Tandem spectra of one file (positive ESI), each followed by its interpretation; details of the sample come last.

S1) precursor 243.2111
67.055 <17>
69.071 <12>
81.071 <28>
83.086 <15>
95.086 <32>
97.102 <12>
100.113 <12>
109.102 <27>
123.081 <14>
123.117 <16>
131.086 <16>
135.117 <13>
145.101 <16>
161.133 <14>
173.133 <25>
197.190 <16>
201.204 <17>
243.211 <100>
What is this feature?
Low-mass fragments fit 161.133 C12H17+, 145.101 C11H13+, 131.086 C10H11+, 123.117 C9H15+, 109.102 C8H13+, 97.102 C7H13+, 95.086 C7H11+, 83.086 C6H11+, 81.071 C6H9+, 69.071 C5H9+, 67.055 C5H7+. No confident formula. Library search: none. Observed at 41.3 min.

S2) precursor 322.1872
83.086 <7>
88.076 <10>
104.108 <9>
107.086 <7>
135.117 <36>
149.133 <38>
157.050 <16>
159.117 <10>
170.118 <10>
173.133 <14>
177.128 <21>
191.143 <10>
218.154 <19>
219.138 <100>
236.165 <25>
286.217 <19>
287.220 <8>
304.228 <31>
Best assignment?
Low-mass fragments fit 107.086 C8H11+, 104.108 C5H14NO+, 88.076 C4H10NO+, 83.086 C6H11+. No confident formula. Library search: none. Observed at 42.2 min.

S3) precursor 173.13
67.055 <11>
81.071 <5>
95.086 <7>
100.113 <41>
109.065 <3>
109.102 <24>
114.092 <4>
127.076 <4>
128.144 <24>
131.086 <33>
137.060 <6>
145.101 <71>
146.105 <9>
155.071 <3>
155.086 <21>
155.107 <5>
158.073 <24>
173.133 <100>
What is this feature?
Low-mass fragments fit 114.092 C6H12NO+, 109.102 C8H13+, 100.113 C6H14N+, 95.086 C7H11+, 81.071 C6H9+, 67.055 C5H7+. No confident formula. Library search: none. Observed at 40.4 min.

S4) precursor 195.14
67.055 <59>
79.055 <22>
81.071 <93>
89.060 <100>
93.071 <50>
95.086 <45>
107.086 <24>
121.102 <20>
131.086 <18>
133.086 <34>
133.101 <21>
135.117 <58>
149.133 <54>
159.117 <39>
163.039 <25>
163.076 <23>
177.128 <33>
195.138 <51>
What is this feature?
Low-mass fragments fit 133.101 C10H13+, 121.102 C9H13+, 107.086 C8H11+, 95.086 C7H11+, 93.071 C7H9+, 89.060 C4H9O2+, 81.071 C6H9+, 79.055 C6H7+, 67.055 C5H7+. Commonly read as 89.060 (polyethylene glycol unit), though other structures fit. No confident formula. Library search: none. Observed at 41.4 min.

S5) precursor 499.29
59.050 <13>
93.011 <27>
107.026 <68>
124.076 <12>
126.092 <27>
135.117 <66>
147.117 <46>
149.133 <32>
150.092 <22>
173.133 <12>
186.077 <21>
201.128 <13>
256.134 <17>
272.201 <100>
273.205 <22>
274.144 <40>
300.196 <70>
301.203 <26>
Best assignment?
Low-mass fragments fit 150.092 C9H12NO+, 147.117 C11H15+, 126.092 C7H12NO+, 124.076 C7H10NO+, 59.050 C3H7O+. No confident formula. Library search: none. Observed at 41.9 min.

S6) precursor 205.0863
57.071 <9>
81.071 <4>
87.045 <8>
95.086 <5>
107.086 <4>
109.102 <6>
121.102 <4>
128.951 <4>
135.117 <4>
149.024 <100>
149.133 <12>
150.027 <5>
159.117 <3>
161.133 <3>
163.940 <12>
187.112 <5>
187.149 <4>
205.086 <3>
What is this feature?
Low-mass fragments fit 95.086 C7H11+, 87.045 C4H7O2+, 57.071 C4H9+. No confident formula. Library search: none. Observed at 39.8 min.

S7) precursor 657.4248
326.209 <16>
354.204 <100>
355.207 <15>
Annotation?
No confident formula. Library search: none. Observed at 41.9 min.

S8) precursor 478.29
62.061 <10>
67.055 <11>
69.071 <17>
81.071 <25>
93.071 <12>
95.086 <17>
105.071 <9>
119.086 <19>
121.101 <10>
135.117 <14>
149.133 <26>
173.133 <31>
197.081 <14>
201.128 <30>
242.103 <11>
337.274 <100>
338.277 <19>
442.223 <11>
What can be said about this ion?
Low-mass fragments fit 121.101 C9H13+, 119.086 C9H11+, 105.071 C8H9+, 95.086 C7H11+, 93.071 C7H9+, 81.071 C6H9+, 69.071 C5H9+, 67.055 C5H7+, 62.061 C2H8NO+. No confident formula. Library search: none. Observed at 40.8 min.

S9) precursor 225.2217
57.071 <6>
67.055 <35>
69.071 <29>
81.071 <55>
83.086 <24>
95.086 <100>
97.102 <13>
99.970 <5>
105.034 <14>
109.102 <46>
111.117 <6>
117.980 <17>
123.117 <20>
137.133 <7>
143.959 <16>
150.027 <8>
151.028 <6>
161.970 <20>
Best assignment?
Low-mass fragments fit 137.133 C10H17+, 123.117 C9H15+, 111.117 C8H15+, 109.102 C8H13+, 97.102 C7H13+, 95.086 C7H11+, 83.086 C6H11+, 81.071 C6H9+, 69.071 C5H9+, 67.055 C5H7+, 57.071 C4H9+. No confident formula. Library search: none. Observed at 40.4 min.

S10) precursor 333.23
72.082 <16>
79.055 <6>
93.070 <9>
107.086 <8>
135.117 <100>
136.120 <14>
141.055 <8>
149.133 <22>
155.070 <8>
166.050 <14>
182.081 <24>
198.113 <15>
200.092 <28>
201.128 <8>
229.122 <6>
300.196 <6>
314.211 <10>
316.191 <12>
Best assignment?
Low-mass fragments fit 107.086 C8H11+, 93.070 C7H9+, 79.055 C6H7+, 72.082 C4H10N+. No confident formula. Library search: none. Observed at 41.3 min.

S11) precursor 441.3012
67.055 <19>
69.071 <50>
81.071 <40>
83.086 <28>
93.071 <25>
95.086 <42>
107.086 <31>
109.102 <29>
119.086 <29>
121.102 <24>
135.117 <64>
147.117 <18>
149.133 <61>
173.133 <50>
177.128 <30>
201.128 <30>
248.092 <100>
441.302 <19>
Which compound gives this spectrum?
Low-mass fragments fit 147.117 C11H15+, 121.102 C9H13+, 119.086 C9H11+, 109.102 C8H13+, 107.086 C8H11+, 95.086 C7H11+, 93.071 C7H9+, 83.086 C6H11+, 81.071 C6H9+, 69.071 C5H9+, 67.055 C5H7+. No confident formula. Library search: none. Observed at 41.3 min.

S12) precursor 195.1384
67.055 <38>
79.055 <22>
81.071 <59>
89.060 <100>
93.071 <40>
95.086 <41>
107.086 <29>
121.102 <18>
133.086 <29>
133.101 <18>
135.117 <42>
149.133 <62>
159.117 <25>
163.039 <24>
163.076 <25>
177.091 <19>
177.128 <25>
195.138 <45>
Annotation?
Low-mass fragments fit 133.101 C10H13+, 121.102 C9H13+, 107.086 C8H11+, 95.086 C7H11+, 93.071 C7H9+, 89.060 C4H9O2+, 81.071 C6H9+, 79.055 C6H7+, 67.055 C5H7+. Commonly read as 89.060 (polyethylene glycol unit), though other structures fit. No confident formula. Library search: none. Observed at 42.1 min.

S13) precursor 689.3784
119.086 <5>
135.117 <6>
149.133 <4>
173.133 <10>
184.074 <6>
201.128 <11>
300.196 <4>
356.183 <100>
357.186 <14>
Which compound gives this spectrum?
No confident formula. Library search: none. Observed at 40.5 min.

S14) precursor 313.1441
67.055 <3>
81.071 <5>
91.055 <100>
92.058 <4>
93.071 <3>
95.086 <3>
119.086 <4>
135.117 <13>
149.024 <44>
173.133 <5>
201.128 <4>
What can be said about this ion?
Low-mass fragments fit 91.055 C7H7+. Commonly read as 91.055 (benzyl or tropylium), though other structures fit. No confident formula. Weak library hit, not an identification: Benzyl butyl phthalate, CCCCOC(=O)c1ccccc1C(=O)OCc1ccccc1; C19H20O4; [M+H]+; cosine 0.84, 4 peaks. Observed at 40.5 min.

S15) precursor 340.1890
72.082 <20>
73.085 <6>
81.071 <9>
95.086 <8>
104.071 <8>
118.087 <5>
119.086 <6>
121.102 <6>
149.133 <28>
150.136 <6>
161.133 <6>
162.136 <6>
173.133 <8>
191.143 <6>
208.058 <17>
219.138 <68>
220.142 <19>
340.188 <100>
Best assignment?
Low-mass fragments fit 161.133 C12H17+, 121.102 C9H13+, 119.086 C9H11+, 118.087 C5H12NO2+, 104.071 C4H10NO2+, 95.086 C7H11+, 81.071 C6H9+, 72.082 C4H10N+. No confident formula. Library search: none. Observed at 39.8 min.

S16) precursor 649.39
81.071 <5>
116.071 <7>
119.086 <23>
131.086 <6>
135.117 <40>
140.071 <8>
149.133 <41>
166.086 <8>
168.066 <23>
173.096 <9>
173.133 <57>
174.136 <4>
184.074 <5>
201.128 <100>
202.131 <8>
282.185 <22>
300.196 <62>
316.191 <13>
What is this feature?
Low-mass fragments fit 131.086 C10H11+, 119.086 C9H11+, 116.071 C5H10NO2+, 81.071 C6H9+. No confident formula. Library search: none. Observed at 40.4 min.

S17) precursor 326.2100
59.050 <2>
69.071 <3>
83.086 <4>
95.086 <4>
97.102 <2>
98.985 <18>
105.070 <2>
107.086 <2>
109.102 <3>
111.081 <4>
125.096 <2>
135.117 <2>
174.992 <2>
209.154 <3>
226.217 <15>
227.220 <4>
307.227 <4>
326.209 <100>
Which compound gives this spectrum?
Low-mass fragments fit 125.096 C8H13O+, 111.081 C7H11O+, 109.102 C8H13+, 107.086 C8H11+, 105.070 C8H9+, 97.102 C7H13+, 95.086 C7H11+, 83.086 C6H11+, 69.071 C5H9+, 59.050 C3H7O+. No confident formula. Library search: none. Observed at 41.9 min.

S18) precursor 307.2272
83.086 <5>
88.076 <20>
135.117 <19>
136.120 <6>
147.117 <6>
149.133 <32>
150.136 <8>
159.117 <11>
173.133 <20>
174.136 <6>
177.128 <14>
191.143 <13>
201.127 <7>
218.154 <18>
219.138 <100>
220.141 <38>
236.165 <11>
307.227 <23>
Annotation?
Low-mass fragments fit 159.117 C12H15+, 147.117 C11H15+, 88.076 C4H10NO+, 83.086 C6H11+. No confident formula. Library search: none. Observed at 41.6 min.

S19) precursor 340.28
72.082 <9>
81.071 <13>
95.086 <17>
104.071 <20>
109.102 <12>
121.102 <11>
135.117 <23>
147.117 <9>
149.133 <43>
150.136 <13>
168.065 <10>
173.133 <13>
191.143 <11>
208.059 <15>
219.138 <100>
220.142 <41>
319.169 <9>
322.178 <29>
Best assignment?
Low-mass fragments fit 121.102 C9H13+, 109.102 C8H13+, 104.071 C4H10NO2+, 95.086 C7H11+, 81.071 C6H9+, 72.082 C4H10N+. No confident formula. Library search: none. Observed at 40.1 min.

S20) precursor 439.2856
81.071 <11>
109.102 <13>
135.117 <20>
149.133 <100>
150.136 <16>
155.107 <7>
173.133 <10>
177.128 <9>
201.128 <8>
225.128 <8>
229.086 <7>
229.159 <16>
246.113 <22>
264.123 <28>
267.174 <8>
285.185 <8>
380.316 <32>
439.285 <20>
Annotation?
Low-mass fragments fit 109.102 C8H13+, 81.071 C6H9+. No confident formula. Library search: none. Observed at 39.8 min.

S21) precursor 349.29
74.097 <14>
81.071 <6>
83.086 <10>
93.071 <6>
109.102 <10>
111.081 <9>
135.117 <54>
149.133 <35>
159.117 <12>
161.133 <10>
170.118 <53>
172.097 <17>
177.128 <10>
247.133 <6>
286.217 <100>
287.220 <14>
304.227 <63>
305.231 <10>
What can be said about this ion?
Low-mass fragments fit 161.133 C12H17+, 159.117 C12H15+, 111.081 C7H11O+, 109.102 C8H13+, 93.071 C7H9+, 83.086 C6H11+, 81.071 C6H9+, 74.097 C4H12N+. No confident formula. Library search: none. Observed at 41.1 min.

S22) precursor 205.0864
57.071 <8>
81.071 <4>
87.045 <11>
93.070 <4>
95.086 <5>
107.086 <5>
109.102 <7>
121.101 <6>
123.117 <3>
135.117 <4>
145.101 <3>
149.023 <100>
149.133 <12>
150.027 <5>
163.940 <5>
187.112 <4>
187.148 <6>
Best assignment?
Low-mass fragments fit 87.045 C4H7O2+, 57.071 C4H9+. No confident formula. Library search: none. Observed at 41.3 min.

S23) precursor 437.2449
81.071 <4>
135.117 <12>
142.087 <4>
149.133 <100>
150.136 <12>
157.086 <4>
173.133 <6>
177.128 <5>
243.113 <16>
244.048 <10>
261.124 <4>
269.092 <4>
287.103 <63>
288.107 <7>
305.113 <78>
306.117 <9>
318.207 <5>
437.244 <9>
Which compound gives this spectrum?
No confident formula. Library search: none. Observed at 39.8 min.

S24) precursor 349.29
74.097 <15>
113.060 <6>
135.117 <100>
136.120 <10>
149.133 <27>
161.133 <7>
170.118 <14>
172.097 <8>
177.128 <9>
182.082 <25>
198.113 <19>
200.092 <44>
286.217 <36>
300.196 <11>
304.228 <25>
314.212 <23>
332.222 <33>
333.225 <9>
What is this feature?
Low-mass fragments fit 161.133 C12H17+, 113.060 C6H9O2+, 74.097 C4H12N+. No confident formula. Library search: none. Observed at 42.2 min.

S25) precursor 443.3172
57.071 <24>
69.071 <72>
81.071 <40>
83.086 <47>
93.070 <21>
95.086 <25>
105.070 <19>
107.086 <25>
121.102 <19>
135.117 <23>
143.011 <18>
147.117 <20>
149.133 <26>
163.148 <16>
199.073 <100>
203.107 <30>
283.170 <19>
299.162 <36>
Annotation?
Low-mass fragments fit 163.148 C12H19+, 147.117 C11H15+, 121.102 C9H13+, 107.086 C8H11+, 105.070 C8H9+, 95.086 C7H11+, 93.070 C7H9+, 83.086 C6H11+, 81.071 C6H9+, 69.071 C5H9+, 57.071 C4H9+. No confident formula. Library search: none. Observed at 42.4 min.

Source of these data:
Organism: Aspergillus aculeatus
Instrument: Q Exactive
Project: FAC-MS A terreus
MassIVE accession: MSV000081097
